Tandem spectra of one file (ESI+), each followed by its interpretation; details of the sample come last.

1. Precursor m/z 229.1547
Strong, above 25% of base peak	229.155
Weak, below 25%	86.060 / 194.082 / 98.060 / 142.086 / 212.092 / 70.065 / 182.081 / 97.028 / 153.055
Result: Tentative composition C11H21N2O3+. Eluted at 0.3 min.
Annotated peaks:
70.065: C4H8N+
86.060: C4H8NO+
97.028: C5H5O2+
98.060: C5H8NO+
142.086: C7H12NO2+ loss of C4H9NO
229.155: C11H21N2O3+ precursor

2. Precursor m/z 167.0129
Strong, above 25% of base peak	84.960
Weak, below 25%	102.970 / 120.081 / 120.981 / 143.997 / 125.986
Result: Likely calcium adduct ion: CaC5H7N2O2+. Eluted at 0.1 min.

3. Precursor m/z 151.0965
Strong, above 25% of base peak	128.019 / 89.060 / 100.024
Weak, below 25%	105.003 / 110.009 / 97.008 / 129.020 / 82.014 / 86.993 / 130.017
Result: Ion formula C6H15O4+; adduct and structure open. Some main peaks are unassigned, so the spectrum may be mixed. Eluted at 0.3 min.

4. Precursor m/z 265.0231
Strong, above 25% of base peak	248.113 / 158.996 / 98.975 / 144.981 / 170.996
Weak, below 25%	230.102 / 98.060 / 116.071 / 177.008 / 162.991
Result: Likely calcium adduct ion: CaC7H13O8+. Eluted at 0.3 min.

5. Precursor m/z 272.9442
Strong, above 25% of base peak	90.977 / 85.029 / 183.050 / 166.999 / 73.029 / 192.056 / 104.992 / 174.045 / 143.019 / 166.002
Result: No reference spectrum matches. Formula: undetermined. Eluted at 0.2 min.

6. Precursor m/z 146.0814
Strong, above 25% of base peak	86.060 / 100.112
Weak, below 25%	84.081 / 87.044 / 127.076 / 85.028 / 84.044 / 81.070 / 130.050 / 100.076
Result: Likely 4-acetamidobutanoate, CC(=O)NCCCC(=O)O (C6H11NO3, [M+H]+). Eluted at 0.4 min.
Possible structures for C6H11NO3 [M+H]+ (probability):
4-acetamidobutanoate, CC(=O)NCCCC(=O)O (0.78)
none of these (0.22)
Annotated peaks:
84.044: C4H6NO+ loss of C2H6O2
84.081: C5H10N+ loss of CH2O3
85.028: C4H5O2+ loss of C2H7NO
86.060: C4H8NO+ (*CCNC(C)=O)
87.044: C4H7O2+ (*CCCC(=O)O)
100.076: C5H10NO+ loss of CH2O2
130.050: C5H8NO3+ loss of CH4

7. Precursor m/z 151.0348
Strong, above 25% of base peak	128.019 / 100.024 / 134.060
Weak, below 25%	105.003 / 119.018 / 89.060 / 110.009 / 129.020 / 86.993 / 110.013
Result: Likely magnesium adduct ion: MgC5H7N2O2+. Eluted at 0.2 min.

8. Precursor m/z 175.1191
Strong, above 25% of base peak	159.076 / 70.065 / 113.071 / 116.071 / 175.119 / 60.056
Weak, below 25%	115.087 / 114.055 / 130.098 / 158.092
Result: Likely Arginine, NC(N)=NCCCC(N)C(=O)O (C6H14N4O2, [M+H]+). Class: Carboxylic acids and derivatives. Eluted at 0.2 min.
Possible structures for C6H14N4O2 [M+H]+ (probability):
Arginine, NC(N)=NCCCC(N)C(=O)O (0.88)
none of these (0.12)
Annotated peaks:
70.065: C4H8N+
113.071: C5H9N2O+ loss of CH6N2O
114.055: C5H8NO2+ loss of CH7N3
115.087: C5H11N2O+ loss of CH4N2O
116.071: C5H10NO2+ (*CCCC(N)C(=O)O)
130.098: C5H12N3O+ loss of CH3NO
158.092: C6H12N3O2+ loss of NH3
175.119: C6H15N4O2+ precursor

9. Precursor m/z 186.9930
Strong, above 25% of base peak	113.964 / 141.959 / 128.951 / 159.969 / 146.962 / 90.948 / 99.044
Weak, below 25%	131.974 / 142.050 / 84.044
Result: Likely inorganic or metal-containing ion. Eluted at 0.3 min.

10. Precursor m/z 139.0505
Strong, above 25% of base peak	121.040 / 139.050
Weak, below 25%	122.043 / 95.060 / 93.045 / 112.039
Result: Likely Urocanic acid, O=C(O)C=Cc1cnc[nH]1 (C6H6N2O2, [M+H]+). Class: Azoles. Eluted at 0.3 min.
Possible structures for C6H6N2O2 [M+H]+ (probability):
Urocanic acid, O=C(O)C=Cc1cnc[nH]1 (0.79)
none of these (0.21)
Annotated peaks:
93.045: C5H5N2+ loss of CH2O2
95.060: C5H7N2+ loss of CO2
121.040: C6H5N2O+ loss of H2O
139.050: C6H7N2O2+ precursor

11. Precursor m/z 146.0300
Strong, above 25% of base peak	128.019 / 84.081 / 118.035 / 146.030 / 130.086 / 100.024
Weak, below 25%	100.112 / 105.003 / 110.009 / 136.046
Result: Likely magnesium adduct ion: MgC3H8NO4+. Eluted at 0.2 min.

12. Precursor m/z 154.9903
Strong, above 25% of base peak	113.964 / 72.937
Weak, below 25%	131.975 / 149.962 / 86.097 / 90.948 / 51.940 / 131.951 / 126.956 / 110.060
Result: Likely inorganic or metal-containing ion. Eluted at 0.2 min.

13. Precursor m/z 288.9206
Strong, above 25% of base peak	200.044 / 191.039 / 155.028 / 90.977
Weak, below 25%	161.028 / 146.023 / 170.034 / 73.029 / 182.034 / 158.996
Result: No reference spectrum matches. Formula: undetermined. Fragments with one fitting formula: 73.029 C3H5O2+. Eluted at 0.2 min.

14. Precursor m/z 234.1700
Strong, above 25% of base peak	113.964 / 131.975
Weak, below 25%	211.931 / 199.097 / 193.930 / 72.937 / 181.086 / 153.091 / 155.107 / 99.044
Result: Tentative composition C11H24NO4+. The call may need more than this one scan. Some main peaks are unassigned, so the spectrum may be mixed. Eluted at 0.4 min.

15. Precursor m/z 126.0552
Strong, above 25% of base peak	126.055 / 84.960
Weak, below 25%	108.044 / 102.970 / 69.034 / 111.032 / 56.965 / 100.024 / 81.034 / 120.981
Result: Ion formula C6H8NO2+; adduct and structure open. A better scan would help confirm this. Eluted at 0.3 min.

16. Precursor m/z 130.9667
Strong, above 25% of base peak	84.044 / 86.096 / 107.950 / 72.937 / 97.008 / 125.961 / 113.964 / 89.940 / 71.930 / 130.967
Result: Likely iron adduct ion: FeC2H5NO2+. Eluted at 0.1 min.

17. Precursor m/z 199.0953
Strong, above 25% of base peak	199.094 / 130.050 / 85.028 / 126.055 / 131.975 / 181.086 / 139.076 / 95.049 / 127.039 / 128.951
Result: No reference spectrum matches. Formula: undetermined. Precursor loses H2O to 181.086. Fragments with one fitting formula: 139.076 C8H11O2+, 130.050 C5H8NO3+, 127.039 C6H7O3+, 126.055 C6H8NO2+, 95.049 C6H7O+, 85.028 C4H5O2+. Eluted at 0.4 min.

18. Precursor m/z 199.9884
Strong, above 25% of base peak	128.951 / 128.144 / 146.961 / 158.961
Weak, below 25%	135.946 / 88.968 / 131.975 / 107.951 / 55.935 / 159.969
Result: Likely inorganic or metal-containing ion. Eluted at 0.1 min.

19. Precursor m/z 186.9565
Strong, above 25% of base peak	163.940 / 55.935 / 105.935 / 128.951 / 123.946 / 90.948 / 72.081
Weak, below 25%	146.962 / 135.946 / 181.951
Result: Likely inorganic or metal-containing ion. Eluted at 0.1 min.

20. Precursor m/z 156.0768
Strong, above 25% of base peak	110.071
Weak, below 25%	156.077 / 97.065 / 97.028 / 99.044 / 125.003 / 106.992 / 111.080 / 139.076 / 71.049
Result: Likely histidine, NC(Cc1c[nH]cn1)C(=O)O (C6H9N3O2, [M+H]+). Class: Carboxylic acids and derivatives. Eluted at 0.4 min.
Possible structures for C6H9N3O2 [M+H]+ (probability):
histidine, NC(Cc1c[nH]cn1)C(=O)O (0.75)
2-(2-amino-1H-imidazol-5-yl)propanoic acid, CC(C(=O)O)c1cnc(N)[nH]1 (0.04)
none of these (0.21)
Annotated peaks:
71.049: C4H7O+ loss of C2H3N3O
97.028: C5H5O2+ loss of CH5N3
99.044: C5H7O2+ loss of CH3N3
110.071: C5H8N3+ histidine immonium
156.077: C6H10N3O2+ precursor

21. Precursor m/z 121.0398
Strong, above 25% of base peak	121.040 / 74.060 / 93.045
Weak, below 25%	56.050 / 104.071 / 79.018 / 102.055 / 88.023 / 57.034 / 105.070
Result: Tentative composition C6H5N2O+. Eluted at 0.3 min.

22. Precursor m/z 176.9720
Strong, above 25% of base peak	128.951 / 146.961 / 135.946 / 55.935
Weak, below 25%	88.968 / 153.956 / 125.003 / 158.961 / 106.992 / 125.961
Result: Likely inorganic or metal-containing ion. Eluted at 0.1 min.

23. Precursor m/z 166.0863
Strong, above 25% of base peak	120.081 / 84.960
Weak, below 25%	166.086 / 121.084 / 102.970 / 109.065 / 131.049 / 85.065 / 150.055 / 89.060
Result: Likely Phenylalanine, NC(Cc1ccccc1)C(=O)O (C9H11NO2, [M+H]+). Eluted at 0.3 min.
Possible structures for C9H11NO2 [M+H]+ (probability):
Phenylalanine, NC(Cc1ccccc1)C(=O)O (0.82)
none of these (0.18)
Annotated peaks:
109.065: C7H9O+ loss of C2H3NO
120.081: C8H10N+ phenylalanine immonium
166.086: C9H12NO2+ precursor

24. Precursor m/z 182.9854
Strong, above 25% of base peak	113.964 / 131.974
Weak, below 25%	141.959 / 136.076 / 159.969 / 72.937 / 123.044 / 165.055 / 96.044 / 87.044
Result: Likely iron adduct ion: FeC5H7N2O2+. Eluted at 0.3 min.

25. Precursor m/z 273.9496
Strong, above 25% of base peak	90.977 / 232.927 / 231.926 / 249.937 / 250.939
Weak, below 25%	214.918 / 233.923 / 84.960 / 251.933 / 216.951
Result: Likely inorganic or metal-containing ion. Eluted at 0.2 min.

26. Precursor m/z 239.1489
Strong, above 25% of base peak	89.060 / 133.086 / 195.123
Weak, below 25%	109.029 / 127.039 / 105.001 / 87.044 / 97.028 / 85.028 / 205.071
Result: Likely pentaethylene glycol, OCCOCCOCCOCCOCCO (C10H22O6, [M+H]+). Eluted at 0.3 min.
Possible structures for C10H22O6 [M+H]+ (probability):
pentaethylene glycol, OCCOCCOCCOCCOCCO (0.75)
none of these (0.25)
Annotated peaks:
85.028: C4H5O2+
87.044: C4H7O2+
89.060: C4H9O2+ (*CCOCCO)
97.028: C5H5O2+
109.029: C6H5O2+
127.039: C6H7O3+
133.086: C6H13O3+ (*CCOCCOCCO)
195.123: C8H19O5+ loss of C2H4O

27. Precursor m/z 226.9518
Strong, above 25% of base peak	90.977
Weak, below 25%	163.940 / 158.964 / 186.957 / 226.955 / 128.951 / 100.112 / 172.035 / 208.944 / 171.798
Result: Likely inorganic or metal-containing ion. Eluted at 0.1 min.

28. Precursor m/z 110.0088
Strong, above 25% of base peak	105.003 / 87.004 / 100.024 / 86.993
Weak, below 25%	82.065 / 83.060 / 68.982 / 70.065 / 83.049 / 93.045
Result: Likely magnesium adduct ion: MgC3H4NO2+. Eluted at 0.3 min.

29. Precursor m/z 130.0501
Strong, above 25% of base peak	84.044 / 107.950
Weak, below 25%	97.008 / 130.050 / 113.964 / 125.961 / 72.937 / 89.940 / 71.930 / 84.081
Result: C5H8NO3+; most likely C5H7NO3 as [M+H]+. No structure assigned. Some main peaks are unassigned, so the spectrum may be mixed. Eluted at 0.1 min.

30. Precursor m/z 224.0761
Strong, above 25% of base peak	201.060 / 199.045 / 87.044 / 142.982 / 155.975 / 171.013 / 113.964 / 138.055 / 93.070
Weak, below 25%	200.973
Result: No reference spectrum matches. Formula: undetermined. Fragments with one fitting formula: 138.055 C7H8NO2+, 87.044 C4H7O2+. Eluted at 0.4 min.

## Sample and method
Source: Homo sapiens
Mass spectrometer: Q Exactive
Study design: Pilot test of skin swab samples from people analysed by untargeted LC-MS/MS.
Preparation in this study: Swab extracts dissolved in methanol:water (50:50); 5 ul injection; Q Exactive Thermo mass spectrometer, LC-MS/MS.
Extract: methanol:water (50:50)
Material: skin swab
Method: Q Exactive, LC-MS/MS
Project: CMI Loreal pilot swab samples test
